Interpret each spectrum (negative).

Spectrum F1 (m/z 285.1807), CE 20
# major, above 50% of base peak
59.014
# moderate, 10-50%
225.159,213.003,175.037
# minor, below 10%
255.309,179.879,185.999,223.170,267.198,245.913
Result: Losses from the precursor: C2H4O2 to 225.159. Candidate ion formulas, none certain: C14H25N2O4- (score 0.32, explains 45%). RT 97 s.

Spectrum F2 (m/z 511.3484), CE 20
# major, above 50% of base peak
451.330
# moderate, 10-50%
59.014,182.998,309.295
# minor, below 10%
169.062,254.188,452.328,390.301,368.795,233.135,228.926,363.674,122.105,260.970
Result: Losses from the precursor: C2H4O2 to 451.330. RT 96 s.

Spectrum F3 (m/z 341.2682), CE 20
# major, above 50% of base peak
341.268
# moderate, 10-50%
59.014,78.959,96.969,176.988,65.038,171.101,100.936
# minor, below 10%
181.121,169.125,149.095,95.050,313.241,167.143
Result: Unknown. RT 68 s.

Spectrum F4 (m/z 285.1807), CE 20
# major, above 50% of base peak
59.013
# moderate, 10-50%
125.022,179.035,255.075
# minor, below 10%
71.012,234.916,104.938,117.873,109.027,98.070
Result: Candidate ion formulas, none certain: C14H25N2O4- (score 0.16, explains 44%). RT 106 s.

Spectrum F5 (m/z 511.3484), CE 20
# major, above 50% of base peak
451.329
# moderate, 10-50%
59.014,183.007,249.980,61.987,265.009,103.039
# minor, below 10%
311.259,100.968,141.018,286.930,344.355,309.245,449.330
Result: Losses from the precursor: C2H4O2 to 451.329. RT 83 s.

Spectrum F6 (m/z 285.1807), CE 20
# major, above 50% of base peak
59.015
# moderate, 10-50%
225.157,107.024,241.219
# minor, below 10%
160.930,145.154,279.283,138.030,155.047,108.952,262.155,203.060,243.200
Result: Best ion formula, uncertain: C14H25N2O4-. This scan alone may not settle the call. (p = 0.76). RT 85 s.
Peaks:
59.015 C2H3O2-
107.024 C5H3N2O-
155.047 C6H7N2O3-

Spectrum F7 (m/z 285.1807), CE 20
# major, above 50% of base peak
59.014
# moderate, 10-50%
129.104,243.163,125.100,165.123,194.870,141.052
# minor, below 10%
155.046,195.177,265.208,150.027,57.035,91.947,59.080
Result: Best ion formula, uncertain: C14H25N2O4-. This scan alone may not settle the call. (p = 0.76) The spectrum may be mixed. RT 74 s.
Peaks:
57.035 C3H5O-
59.014 C2H3O2-
129.104 C6H13N2O-
155.046 C6H7N2O3-
165.123 C6H17N2O3-
195.177 C13H23O-

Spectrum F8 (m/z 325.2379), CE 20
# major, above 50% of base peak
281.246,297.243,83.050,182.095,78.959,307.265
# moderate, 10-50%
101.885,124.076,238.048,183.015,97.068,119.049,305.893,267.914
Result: Best ion formula, uncertain: C19H33O4-. This scan alone may not settle the call. The spectrum may be mixed. RT 111 s.

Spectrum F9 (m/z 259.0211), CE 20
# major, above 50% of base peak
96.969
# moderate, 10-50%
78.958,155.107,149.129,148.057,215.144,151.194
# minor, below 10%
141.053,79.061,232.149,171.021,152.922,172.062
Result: C6H12O9P-; most likely C6H13O9P as [M-H]-. No structure assigned. (p = 0.84). RT 69 s.
Peaks:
78.958 O3P-
96.969 H2O4P-

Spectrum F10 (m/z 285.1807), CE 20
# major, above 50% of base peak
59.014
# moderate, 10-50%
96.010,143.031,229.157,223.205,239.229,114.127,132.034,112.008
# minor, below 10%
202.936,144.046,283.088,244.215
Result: Unassigned. RT 110 s.

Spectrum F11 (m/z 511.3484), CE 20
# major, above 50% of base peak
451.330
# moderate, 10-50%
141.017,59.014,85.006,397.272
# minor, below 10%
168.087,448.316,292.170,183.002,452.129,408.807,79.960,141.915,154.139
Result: Losses from the precursor: C2H4O2 to 451.330. RT 100 s.

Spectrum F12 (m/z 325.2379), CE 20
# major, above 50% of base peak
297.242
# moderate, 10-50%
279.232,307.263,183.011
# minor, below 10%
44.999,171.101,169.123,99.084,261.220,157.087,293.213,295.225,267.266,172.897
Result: Best ion formula, uncertain: C19H33O4-. (p = 0.85) The spectrum may be mixed. RT 107 s.
Peaks:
44.999 CHO2-
157.087 C8H13O3-
169.123 C10H17O2-
171.101 C9H15O3-
261.220 C18H29O-
279.232 C18H31O2-
293.213 C18H29O3-
295.225 C18H31O3-
297.242 C18H33O3-

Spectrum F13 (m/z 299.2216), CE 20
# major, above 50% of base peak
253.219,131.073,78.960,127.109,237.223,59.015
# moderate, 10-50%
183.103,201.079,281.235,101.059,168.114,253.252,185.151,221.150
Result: Not annotated. RT 72 s.

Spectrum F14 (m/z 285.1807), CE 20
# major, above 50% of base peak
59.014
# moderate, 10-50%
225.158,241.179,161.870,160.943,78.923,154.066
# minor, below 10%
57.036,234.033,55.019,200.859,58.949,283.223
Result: Best ion formula, uncertain: C14H25N2O4-. This scan alone may not settle the call. (p = 0.76). RT 89 s.
Peaks:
55.019 C3H3O-
57.036 C3H5O-
59.014 C2H3O2-
154.066 C11H8N-
225.158 C12H21N2O2-

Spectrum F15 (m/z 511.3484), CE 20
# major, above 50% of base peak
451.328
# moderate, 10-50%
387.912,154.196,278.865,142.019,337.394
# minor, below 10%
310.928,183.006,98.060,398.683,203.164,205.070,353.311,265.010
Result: Losses from the precursor: C2H4O2 to 451.328. Candidate ion formulas, none certain: C26H47N4O6- (score 0.16, explains 58%). RT 91 s.

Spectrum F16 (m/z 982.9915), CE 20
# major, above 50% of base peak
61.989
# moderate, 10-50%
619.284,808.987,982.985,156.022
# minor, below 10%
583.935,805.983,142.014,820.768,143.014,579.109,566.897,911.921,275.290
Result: Unknown. RT 96 s.

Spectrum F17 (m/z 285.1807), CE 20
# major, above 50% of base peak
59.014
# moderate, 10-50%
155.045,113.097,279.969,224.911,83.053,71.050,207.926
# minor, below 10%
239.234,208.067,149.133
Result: Best ion formula, uncertain: C14H25N2O4-. This scan alone may not settle the call. (p = 0.76). RT 82 s.
Peaks:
59.014 C2H3O2-
71.050 C4H7O-
113.097 C7H13O-
149.133 C11H17-
155.045 C6H7N2O3-

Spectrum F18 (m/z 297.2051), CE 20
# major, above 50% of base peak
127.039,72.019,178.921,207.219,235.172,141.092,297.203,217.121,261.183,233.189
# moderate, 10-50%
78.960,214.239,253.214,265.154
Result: Losses from the precursor: 2 H2O to 261.183, CO2 to 253.214, CH2O2 + H2O to 233.189. The spectrum may be mixed. RT 62 s.

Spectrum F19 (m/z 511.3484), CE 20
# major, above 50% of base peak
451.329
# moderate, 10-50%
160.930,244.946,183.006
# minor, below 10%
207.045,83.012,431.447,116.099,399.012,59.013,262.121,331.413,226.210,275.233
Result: Losses from the precursor: C2H4O2 to 451.329. RT 87 s.

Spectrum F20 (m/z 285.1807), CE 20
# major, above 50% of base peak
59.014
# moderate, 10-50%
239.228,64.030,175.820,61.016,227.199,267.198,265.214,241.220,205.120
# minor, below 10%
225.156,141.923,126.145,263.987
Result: Candidate ion formulas, none certain: C14H25N2O4- (score 0.10, explains 41%). RT 102 s.

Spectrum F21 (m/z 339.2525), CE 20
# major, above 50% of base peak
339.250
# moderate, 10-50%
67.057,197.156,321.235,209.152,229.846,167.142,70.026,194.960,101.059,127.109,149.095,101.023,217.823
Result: Best ion formula, uncertain: C20H35O4-. This scan alone may not settle the call. (p = 0.79). RT 73 s.
Peaks:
67.057 C5H7-
101.023 C4H5O3-
101.059 C5H9O2-
167.142 C11H19O-
197.156 C12H21O2-
209.152 C13H21O2-
339.250 C20H35O4- (precursor)

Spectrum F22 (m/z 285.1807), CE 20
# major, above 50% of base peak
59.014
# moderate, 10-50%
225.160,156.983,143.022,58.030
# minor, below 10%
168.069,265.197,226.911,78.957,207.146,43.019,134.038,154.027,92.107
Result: Best ion formula, uncertain: C14H25N2O4-. (p = 0.77). RT 78 s.
Peaks:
43.019 C2H3O-
58.030 C2H4NO-
59.014 C2H3O2-
225.160 C12H21N2O2-

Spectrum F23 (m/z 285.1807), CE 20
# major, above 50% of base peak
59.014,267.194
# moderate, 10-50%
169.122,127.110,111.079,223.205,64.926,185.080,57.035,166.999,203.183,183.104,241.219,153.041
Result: No annotation. The spectrum may be mixed. RT 64 s.

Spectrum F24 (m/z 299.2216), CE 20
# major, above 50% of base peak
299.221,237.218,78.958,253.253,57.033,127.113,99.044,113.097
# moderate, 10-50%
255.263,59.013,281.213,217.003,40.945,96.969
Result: Unassigned. RT 65 s.

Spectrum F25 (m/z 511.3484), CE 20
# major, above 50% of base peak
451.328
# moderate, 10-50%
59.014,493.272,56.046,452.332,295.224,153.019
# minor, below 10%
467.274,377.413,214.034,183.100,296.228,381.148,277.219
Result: Losses from the precursor: C2H4O2 to 451.328. RT 76 s.

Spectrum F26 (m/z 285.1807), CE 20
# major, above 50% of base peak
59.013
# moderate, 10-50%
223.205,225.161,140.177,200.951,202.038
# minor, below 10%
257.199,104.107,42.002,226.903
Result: Losses from the precursor: C2H4O2 to 225.161. RT 117 s.

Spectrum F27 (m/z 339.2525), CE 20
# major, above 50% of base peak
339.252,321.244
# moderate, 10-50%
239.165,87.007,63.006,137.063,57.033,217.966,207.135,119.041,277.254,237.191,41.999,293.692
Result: Best ion formula, uncertain: C20H35O4-. (p = 0.80). RT 67 s.
Peaks:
57.033 C3H5O-
87.007 C3H3O3-
239.165 C14H23O3-
277.254 C19H33O-
321.244 C20H33O3-
339.252 C20H35O4- (precursor)
Possible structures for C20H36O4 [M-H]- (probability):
11-deoxy Prostaglandin F1-beta, CCCCCC(O)C=CC1CCC(O)C1CCCCCCC(=O)O, p=0.13
none of these, p=0.87

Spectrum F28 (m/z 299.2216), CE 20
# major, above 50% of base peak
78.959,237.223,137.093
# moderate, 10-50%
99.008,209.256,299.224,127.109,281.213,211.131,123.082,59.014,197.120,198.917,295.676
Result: Losses from the precursor: H2O to 281.213. RT 68 s.

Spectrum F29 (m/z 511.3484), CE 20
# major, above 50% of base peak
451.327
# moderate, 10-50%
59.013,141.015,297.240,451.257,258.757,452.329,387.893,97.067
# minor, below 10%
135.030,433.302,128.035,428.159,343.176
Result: Losses from the precursor: C2H4O2 to 451.327. RT 80 s.

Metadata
Source given for the study: Mesocricetus auratus
Mass spectrometer: Agilent 6545 QTOF
Run details: material: Brain; chromatography: Reversed phase; Agilent InfinityLab Poroshell 120 EC-C18 (100 x 3mm,2.7um)
Study: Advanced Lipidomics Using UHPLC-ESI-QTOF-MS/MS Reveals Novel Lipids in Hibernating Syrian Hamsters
